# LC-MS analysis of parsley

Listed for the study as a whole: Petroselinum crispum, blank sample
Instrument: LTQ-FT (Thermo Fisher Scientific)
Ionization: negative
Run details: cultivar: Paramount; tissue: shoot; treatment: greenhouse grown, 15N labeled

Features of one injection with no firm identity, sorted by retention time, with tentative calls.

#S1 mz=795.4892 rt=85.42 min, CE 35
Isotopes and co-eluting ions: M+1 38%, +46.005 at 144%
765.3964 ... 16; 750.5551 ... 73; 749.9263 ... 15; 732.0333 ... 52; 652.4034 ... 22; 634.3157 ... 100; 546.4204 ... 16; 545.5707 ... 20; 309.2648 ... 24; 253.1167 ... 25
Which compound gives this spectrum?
Ion formula probably C43H71O13-. This scan alone may not settle the call. Some main peaks are unassigned, so the spectrum may be mixed.

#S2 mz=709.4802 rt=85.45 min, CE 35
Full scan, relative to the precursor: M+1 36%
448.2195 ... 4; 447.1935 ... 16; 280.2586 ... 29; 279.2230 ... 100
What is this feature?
Ion formula probably C40H70O8P-. This scan alone may not settle the call.

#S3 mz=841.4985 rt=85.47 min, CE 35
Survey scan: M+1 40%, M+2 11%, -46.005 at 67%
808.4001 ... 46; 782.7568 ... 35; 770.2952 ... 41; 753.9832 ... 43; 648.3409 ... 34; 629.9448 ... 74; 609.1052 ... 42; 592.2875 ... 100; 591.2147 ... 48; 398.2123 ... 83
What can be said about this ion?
Ion formula probably C44H73O15-. Another ion of the same compound would help confirm this. Some main peaks are unassigned, so the spectrum may be mixed.

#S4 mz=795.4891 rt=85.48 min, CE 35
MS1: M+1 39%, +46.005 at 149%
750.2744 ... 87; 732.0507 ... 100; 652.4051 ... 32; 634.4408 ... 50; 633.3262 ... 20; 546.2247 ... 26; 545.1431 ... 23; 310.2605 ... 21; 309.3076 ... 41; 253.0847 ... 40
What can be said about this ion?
Ion formula probably C43H71O13-. Some main peaks are unassigned, so the spectrum may be mixed.

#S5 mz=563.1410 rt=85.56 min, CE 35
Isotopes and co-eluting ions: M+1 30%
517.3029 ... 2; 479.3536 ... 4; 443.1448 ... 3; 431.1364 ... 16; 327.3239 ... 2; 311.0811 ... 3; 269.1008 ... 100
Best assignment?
Ion formula probably C26H27O14-. This scan alone may not settle the call.

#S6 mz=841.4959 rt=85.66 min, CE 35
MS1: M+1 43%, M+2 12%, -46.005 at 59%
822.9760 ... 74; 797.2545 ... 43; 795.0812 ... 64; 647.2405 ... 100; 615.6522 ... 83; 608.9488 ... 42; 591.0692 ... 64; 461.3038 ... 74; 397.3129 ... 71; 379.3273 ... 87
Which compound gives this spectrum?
Ion formula probably C44H73O15-. Another ion of the same compound would help confirm this. Some main peaks are unassigned, so the spectrum may be mixed.

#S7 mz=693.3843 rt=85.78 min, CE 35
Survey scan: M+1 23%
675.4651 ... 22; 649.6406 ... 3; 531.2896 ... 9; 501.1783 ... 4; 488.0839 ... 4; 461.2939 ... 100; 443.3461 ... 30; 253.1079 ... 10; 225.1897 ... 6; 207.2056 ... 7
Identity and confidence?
Formula: undetermined. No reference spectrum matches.

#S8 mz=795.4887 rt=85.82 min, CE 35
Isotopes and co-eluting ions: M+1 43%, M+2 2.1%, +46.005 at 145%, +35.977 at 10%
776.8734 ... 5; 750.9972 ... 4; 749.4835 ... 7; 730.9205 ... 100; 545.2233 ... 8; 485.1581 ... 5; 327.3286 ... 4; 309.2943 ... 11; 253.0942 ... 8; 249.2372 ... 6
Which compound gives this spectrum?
Ion formula probably C43H71O13-. Some main peaks are unassigned, so the spectrum may be mixed.

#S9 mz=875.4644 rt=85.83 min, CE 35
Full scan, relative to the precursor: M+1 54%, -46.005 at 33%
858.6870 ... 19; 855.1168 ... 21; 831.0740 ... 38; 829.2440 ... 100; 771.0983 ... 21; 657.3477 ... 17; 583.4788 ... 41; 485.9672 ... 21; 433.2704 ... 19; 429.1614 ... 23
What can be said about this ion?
Ion formula probably C43H71O18-. This scan alone may not settle the call. Some main peaks are unassigned, so the spectrum may be mixed.

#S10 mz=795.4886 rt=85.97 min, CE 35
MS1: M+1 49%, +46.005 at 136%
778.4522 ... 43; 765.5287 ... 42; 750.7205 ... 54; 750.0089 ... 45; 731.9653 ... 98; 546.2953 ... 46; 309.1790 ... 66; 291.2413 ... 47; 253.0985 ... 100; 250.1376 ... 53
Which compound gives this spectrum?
Ion formula probably C43H71O13-. This scan alone may not settle the call. Some main peaks are unassigned, so the spectrum may be mixed.

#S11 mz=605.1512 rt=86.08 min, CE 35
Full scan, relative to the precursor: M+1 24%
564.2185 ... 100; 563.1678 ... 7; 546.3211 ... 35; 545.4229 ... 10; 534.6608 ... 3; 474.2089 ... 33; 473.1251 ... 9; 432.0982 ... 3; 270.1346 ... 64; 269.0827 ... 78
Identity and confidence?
Ion formula probably C28H29O15-. Some main peaks are unassigned, so the spectrum may be mixed.

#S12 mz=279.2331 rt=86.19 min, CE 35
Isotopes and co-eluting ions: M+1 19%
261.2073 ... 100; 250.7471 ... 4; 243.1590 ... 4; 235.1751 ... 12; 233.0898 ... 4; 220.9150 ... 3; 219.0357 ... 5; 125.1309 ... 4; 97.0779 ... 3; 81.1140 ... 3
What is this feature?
Ion formula probably C18H31O2-. This scan alone may not settle the call. Some main peaks are unassigned, so the spectrum may be mixed.

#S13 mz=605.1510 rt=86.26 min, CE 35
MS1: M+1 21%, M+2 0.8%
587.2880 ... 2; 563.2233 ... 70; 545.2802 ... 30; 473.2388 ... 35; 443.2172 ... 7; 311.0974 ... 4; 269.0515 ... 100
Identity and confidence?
Ion formula probably C28H29O15-. This scan alone may not settle the call. Some main peaks are unassigned, so the spectrum may be mixed.

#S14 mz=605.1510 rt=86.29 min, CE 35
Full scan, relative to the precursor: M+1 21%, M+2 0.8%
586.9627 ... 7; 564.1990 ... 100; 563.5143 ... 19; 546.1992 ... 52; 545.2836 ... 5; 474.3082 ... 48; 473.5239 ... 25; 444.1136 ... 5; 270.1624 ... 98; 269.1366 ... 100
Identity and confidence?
Ion formula probably C28H29O15-. This scan alone may not settle the call. Some main peaks are unassigned, so the spectrum may be mixed.

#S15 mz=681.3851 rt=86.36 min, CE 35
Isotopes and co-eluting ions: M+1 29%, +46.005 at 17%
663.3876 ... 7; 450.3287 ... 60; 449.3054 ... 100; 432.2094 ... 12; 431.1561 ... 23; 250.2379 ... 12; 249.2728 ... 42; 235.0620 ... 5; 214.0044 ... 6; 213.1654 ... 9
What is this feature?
Ion formula probably C36H57O12-. Some main peaks are unassigned, so the spectrum may be mixed.

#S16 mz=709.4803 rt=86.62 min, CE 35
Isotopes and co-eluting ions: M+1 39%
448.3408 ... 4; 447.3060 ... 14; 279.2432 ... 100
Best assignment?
Ion formula probably C40H70O8P-. This scan alone may not settle the call.

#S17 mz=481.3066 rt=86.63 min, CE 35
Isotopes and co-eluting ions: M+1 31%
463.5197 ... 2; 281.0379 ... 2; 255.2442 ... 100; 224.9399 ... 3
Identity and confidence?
Ion formula probably C29H41N2O4-. (p = 0.58).
Peak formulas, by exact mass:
255.2442: C15H31N2O-

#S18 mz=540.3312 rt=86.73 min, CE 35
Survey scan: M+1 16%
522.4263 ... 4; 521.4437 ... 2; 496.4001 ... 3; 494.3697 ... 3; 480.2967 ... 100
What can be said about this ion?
Ion formula C25H51NO9P-; adduct and structure open. This scan alone may not settle the call. Some main peaks are unassigned, so the spectrum may be mixed.

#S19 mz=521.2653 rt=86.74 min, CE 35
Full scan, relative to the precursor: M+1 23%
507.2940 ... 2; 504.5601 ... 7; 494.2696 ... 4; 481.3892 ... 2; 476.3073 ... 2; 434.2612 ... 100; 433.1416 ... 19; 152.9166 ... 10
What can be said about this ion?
Candidate ion formulas, none certain: C22H43N4O6P2- (score 0.40, explains 41%). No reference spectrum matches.

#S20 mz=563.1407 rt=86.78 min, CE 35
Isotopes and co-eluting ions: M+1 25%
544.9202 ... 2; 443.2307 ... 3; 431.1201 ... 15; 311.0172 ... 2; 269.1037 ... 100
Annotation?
[M-H]- of C26H28O14; a weak lead is Apiin, O=c1cc(-c2ccc(O)cc2)oc2cc(OC3OC(CO)C(O)C(O)C3OC3OCC(O)(CO)C3O)cc(O)c12 or something close to it. This scan alone may not settle the call. (p = 0.57).
Peak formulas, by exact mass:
431.1201: C18H23O12-
269.1037: C13H17O6-
Ranked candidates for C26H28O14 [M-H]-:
Apiin, O=c1cc(-c2ccc(O)cc2)oc2cc(OC3OC(CO)C(O)C(O)C3OC3OCC(O)(CO)C3O)cc(O)c12 0.16
not listed 0.84

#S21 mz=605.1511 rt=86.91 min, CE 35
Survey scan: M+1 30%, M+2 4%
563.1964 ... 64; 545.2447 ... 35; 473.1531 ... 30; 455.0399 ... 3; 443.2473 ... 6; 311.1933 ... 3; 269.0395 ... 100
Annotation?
Ion formula probably C28H29O15-. This scan alone may not settle the call. Some main peaks are unassigned, so the spectrum may be mixed.

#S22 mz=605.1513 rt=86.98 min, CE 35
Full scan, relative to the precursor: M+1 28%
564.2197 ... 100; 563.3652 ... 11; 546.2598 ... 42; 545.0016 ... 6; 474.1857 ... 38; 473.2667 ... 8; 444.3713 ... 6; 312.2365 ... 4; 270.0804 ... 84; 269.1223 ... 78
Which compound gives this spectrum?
Ion formula probably C28H29O15-. This scan alone may not settle the call. Some main peaks are unassigned, so the spectrum may be mixed.

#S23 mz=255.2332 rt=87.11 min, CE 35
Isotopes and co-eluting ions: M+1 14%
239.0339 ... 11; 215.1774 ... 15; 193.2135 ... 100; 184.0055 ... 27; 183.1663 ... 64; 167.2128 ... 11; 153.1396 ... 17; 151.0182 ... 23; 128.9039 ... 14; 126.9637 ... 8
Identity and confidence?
Ion formula probably C16H31O2-. Some main peaks are unassigned, so the spectrum may be mixed.

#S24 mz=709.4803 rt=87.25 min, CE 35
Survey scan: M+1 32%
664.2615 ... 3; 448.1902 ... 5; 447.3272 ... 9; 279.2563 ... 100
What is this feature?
Ion formula probably C40H70O8P-. This scan alone may not settle the call. Some main peaks are unassigned, so the spectrum may be mixed.

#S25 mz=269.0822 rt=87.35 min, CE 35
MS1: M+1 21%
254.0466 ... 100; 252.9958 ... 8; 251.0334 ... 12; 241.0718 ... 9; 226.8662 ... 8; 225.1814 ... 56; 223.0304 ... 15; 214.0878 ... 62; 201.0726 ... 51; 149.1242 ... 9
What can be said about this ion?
Ion formula probably C16H13O4-. This scan alone may not settle the call. Some main peaks are unassigned, so the spectrum may be mixed.

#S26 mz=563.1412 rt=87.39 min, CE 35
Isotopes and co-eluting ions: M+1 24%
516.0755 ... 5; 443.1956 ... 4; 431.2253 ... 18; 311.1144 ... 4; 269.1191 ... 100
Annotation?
Ion formula probably C26H27O14-. This scan alone may not settle the call. (p = 0.70).
Peak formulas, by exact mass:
269.1191: C17H17O3-
Ranked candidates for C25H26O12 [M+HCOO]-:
6'-Malonyl-3-Glu Medicarpin (NMR), COc1ccc2c(c1)OC1c3ccc(OC4OC(COC(=O)CC(=O)O)C(O)C(O)C4O)cc3OCC21 0.27
not listed 0.73

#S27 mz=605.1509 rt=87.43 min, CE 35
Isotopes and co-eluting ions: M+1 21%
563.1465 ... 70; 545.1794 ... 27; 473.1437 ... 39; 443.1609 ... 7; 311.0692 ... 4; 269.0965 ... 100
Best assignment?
Ion formula probably C28H29O15-. This scan alone may not settle the call. (p = 0.70).
Peak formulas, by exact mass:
473.1437: C24H25O10-
269.0965: C20H13O-

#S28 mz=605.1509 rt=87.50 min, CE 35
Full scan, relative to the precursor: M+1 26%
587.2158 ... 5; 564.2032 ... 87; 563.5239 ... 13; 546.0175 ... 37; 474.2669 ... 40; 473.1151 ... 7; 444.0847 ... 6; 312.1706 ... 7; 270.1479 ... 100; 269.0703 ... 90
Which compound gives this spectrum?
Ion formula probably C28H29O15-. Some main peaks are unassigned, so the spectrum may be mixed.

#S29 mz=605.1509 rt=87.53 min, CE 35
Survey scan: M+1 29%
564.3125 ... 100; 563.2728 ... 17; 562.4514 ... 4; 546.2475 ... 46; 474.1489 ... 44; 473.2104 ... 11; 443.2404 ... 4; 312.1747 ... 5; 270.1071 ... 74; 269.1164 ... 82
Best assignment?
Ion formula probably C28H29O15-. This scan alone may not settle the call.

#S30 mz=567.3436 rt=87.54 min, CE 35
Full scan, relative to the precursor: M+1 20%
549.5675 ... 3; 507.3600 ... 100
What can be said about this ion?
Candidate ion formulas, none certain: C33H47N2O6- (score 0.48, explains 59%). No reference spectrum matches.

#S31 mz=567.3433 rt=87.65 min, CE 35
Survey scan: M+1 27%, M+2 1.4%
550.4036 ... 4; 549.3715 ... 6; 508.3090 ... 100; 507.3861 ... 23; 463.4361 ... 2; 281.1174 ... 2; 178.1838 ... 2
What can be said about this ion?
Candidate ion formulas, none certain: C33H47N2O6- (score 0.35, explains 43%). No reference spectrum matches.

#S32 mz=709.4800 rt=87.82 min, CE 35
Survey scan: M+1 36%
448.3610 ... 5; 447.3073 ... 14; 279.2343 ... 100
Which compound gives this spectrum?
[M-H]- of C40H71O8P; probably CCCCCC=CCC=CCCCCCCCC(=O)OCC(COP(=O)(O)OC)OC(=O)CCCCCCCC=CCC=CCCCCC or a near isomer. Class: Glycerophospholipids. (p = 0.72).
Peak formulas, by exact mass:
279.2343: C18H31O2-
Ranked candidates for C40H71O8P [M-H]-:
CCCCCC=CCC=CCCCCCCCC(=O)OCC(COP(=O)(O)OC)OC(=O)CCCCCCCC=CCC=CCCCCC 0.18
CCCCC=CCC=CCCCCCCCC(=O)OCC(COP(=O)(O)OCC)OC(=O)CCCCCCCC=CCC=CCCCCC 0.13
CCCC=CCC=CCCCCCCCC(=O)OCC(COP(=O)(O)OCCC)OC(=O)CCCCCCCC=CCC=CCCCCC 0.05
not listed 0.64

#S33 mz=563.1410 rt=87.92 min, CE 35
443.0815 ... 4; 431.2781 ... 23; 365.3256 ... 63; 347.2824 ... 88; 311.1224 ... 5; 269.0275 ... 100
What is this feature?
Ion formula probably C26H27O14-. This scan alone may not settle the call. Some main peaks are unassigned, so the spectrum may be mixed. The spectrum may be mixed.

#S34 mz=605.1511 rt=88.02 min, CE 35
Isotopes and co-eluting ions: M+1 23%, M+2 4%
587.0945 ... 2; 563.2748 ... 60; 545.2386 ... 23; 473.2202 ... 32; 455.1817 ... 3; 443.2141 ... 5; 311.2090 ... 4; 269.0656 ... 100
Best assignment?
Ion formula probably C28H29O15-. This scan alone may not settle the call. Some main peaks are unassigned, so the spectrum may be mixed.
